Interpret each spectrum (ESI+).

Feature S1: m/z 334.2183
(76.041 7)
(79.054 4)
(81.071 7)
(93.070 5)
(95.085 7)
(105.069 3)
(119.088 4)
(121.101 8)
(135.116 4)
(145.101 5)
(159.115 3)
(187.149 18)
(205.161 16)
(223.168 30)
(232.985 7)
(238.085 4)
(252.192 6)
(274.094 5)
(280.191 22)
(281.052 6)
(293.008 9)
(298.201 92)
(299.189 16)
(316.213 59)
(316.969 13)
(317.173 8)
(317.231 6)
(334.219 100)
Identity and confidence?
Mass differences fit 2 H2O to 298.201. Fragments with one fitting formula: 145.101 C11H13+, 121.101 C9H13+, 95.085 C7H11+, 93.070 C7H9+, 81.071 C6H9+. RT 13.5 min.

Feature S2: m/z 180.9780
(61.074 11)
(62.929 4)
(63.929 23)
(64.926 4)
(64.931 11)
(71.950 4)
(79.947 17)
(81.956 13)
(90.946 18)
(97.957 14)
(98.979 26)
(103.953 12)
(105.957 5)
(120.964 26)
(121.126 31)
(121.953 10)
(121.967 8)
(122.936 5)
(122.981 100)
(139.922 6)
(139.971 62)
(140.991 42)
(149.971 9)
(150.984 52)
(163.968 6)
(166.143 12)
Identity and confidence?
Reads as inorganic or metal-containing ion. RT 11.6 min.

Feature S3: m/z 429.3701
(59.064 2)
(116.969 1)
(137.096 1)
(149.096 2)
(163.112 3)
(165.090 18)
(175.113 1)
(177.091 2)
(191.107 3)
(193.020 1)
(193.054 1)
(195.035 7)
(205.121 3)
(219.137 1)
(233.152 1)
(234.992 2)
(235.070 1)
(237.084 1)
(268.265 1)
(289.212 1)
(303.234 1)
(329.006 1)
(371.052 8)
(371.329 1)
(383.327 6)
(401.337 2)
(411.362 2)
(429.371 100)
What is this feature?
C29H49O2+; most likely C29H48O2 as [M+H]+. No structure assigned. RT 12.2 min.
Annotated peaks: 137.096 C9H13O+ | 149.096 C10H13O+ | 163.112 C11H15O+ | 165.090 C10H13O2+ | 177.091 C11H13O2+ | 191.107 C12H15O2+ | 219.137 C14H19O2+ | 411.362 C29H47O+ loss of H2O | 429.371 C29H49O2+ (precursor)
Structure candidates for C29H48O2 [M+H]+, most likely first: Cc1c(C)c2c(c(C)c1O)CCC(C)(C=CCC(C)CCCC(C)CCCC(C)C)O2: 25% | C=C(C)C(CCC(C)CCCC(C)C)CCC1(C)CCc2c(C)c(O)c(C)c(C)c2O1: 3% | something else: 72%

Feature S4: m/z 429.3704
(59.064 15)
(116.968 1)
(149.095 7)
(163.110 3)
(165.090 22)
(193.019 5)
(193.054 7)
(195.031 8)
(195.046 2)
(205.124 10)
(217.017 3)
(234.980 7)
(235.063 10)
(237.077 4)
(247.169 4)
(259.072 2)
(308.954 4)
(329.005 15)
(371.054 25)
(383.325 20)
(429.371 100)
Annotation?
Ion formula C29H49O2+; adduct and structure open. A better scan would help confirm this. RT 11.6 min.

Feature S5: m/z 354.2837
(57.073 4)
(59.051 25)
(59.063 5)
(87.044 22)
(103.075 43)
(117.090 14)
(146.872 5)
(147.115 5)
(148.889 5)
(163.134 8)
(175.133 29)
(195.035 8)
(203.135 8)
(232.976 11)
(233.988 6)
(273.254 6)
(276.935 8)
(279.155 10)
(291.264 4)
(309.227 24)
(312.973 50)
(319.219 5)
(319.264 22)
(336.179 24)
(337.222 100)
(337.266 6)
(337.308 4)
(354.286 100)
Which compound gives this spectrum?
Mass differences fit C2H7N to 309.227. Fragments with one fitting formula: 87.044 C4H7O2+. RT 13.4 min.

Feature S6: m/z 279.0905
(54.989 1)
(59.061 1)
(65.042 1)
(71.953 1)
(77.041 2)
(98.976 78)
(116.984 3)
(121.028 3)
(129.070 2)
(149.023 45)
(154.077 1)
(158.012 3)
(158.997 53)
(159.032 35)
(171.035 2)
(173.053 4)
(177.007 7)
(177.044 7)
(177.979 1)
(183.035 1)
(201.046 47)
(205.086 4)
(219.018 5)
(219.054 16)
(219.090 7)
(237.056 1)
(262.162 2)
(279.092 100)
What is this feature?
Reads as metal adduct ion. RT 11.3 min.

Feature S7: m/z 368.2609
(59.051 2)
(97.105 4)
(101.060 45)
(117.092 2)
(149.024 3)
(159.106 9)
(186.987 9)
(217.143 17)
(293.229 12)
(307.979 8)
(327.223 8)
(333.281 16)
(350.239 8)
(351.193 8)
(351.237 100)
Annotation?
Tentative composition C17H38NO7+. The call may need more than this one scan. RT 11.6 min.
Annotated peaks: 101.060 C5H9O2+ | 351.237 C17H35O7+ loss of NH3

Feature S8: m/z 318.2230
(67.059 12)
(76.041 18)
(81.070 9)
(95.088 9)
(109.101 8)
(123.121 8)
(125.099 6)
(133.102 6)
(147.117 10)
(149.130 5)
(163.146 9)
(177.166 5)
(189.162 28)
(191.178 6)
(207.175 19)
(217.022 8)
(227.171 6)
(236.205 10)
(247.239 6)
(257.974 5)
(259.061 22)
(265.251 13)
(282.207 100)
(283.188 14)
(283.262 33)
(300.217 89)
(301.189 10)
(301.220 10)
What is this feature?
Mass differences fit H2O + NH3 to 283.188. Fragments with one fitting formula: 147.117 C11H15+, 133.102 C10H13+, 109.101 C8H13+, 81.070 C6H9+. RT 11.7 min.

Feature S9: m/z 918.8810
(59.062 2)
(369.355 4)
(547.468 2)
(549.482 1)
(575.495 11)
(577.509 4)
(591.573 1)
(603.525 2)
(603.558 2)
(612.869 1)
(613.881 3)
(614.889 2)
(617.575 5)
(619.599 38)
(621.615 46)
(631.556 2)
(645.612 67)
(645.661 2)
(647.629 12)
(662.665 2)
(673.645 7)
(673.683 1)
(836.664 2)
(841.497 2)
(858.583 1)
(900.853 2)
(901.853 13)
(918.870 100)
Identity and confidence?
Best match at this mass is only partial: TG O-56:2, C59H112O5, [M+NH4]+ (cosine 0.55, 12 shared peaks). RT 11.6 min.

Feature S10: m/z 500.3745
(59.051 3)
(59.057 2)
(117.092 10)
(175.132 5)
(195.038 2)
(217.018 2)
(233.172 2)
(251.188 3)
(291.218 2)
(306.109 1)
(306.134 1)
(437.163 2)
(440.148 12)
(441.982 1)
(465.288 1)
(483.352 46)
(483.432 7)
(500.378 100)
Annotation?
Mass differences fit NH3 to 483.352. Fragments with one fitting formula: 117.092 C6H13O2+. RT 14.8 min.

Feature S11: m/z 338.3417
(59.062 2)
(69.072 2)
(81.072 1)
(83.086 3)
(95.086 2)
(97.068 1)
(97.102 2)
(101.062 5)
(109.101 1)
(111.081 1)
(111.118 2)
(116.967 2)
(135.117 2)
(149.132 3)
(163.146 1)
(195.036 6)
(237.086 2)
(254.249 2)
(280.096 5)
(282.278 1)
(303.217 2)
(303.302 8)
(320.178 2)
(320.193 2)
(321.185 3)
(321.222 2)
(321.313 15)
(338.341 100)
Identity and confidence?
Ion formula C22H44NO+; adduct and structure open. A better scan would help confirm this. RT 11.3 min.

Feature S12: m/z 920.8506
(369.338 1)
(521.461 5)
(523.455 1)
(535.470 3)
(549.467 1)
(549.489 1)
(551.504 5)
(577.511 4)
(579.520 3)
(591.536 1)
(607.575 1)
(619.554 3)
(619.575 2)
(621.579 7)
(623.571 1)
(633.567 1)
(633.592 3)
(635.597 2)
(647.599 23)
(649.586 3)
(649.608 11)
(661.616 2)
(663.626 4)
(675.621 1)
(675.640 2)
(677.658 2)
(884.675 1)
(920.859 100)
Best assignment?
Tentative composition C58H112NO6+. RT 11.3 min.

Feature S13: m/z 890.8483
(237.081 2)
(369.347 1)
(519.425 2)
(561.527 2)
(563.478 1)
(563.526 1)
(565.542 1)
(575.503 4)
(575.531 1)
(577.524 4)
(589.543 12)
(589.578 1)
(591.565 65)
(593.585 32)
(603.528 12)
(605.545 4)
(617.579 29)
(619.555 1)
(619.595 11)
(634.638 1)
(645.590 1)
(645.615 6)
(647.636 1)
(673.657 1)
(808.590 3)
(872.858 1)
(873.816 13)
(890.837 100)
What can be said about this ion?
Tentative composition C57H112NO5+. Another ion of the same compound would help confirm this. RT 11.3 min.

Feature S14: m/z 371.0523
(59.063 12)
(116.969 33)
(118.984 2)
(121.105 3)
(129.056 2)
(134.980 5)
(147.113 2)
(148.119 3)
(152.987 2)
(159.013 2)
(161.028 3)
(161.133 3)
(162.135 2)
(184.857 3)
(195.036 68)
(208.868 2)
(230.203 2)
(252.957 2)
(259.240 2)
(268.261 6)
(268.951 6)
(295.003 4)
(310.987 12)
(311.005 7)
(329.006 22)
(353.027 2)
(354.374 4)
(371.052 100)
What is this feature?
Reads as metal adduct ion. A better scan would help confirm this. RT 11.4 min.

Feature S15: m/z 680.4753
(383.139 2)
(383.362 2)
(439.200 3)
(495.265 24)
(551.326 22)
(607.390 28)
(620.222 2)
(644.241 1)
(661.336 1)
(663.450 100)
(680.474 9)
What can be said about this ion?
Formula candidates: C44H62N3O3+ (score 0.24, explains 89%). RT 11.5 min.

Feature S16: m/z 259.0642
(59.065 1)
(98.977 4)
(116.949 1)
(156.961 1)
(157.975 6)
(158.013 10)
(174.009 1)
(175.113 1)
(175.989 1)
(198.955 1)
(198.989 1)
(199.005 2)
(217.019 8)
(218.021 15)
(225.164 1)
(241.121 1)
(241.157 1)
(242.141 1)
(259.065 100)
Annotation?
Likely iron adduct ion: FeC13H17NO+. RT 11.3 min.

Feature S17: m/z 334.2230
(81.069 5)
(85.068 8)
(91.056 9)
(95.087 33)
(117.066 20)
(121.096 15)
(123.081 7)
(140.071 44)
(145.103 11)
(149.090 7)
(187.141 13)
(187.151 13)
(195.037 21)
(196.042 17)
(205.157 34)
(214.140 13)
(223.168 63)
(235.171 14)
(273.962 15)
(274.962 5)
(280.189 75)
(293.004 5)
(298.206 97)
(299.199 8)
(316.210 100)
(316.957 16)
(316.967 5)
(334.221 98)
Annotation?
Mass differences fit 2 H2O to 298.206. Fragments with one fitting formula: 117.066 C4H9N2O2+, 81.069 C6H9+. RT 11.6 min.

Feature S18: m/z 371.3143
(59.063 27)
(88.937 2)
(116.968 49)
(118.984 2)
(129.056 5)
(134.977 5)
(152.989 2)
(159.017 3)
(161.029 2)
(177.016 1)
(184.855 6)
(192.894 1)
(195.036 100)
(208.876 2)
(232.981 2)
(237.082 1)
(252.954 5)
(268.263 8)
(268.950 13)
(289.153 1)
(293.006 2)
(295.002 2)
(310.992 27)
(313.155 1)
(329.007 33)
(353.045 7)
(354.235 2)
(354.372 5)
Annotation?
Tentative composition C22H43O4+. The call may need more than this one scan. Much of the strong signal is not assigned to this ion. RT 14.4 min.

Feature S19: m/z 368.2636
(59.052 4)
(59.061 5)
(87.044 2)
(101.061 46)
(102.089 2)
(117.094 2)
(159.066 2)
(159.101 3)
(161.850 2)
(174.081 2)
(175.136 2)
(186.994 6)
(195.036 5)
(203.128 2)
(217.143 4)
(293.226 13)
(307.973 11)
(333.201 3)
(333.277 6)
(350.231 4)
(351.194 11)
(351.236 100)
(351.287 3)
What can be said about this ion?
Formula candidates: C17H38NO7+ (score 0.33, explains 43%). Fragments with one fitting formula: 101.061 C5H9O2+, 59.061 C2H7N2+. RT 14.3 min.

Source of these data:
Organism: Homo sapiens
Study design: Serum from breast cancer patients was profiled by untargeted metabolomics and lipidomics before and after 3 months of aromatase inhibitor therapy. Half of the patients stopped treatment within 6 months because of arthralgia; the other half stayed on therapy for at least 24 months without significant arthralgia. The aim is to find the effects of therapy and profile changes linked to symptoms.
This injection: method: positive mode; treatment: aromatase inhibitor therapy; time: 3 months; material: serum; clinical group: no significant arthralgia, stayed on therapy
Project: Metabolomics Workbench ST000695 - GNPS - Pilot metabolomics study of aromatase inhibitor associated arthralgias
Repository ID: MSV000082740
